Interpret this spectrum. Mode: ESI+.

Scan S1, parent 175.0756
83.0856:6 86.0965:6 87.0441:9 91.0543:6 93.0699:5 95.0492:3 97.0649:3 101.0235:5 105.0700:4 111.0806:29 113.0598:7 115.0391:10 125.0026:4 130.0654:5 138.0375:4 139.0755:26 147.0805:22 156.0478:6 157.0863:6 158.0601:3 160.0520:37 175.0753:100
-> Neutral losses: CO to 147.0805. Low-mass fragments fit 130.0654 C9H8N+, 111.0806 C7H11O+, 105.0700 C8H9+, 97.0649 C6H9O+, 95.0492 C6H7O+, 93.0699 C7H9+, 91.0543 C7H7+, 86.0965 C5H12N+. Possible markers: 91.0543 (benzyl or tropylium), 86.0965 (leucine or isoleucine immonium). No confident formula. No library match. RT = 49 s

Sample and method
Mass spectrometer: Q Exactive
Preparation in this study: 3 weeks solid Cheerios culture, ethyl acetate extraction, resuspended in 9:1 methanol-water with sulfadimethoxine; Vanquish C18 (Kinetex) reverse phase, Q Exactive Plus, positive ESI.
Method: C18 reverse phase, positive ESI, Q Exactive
Run type: pooled QC
Project: Chemical and Genetic Fungal Diversity
Accession: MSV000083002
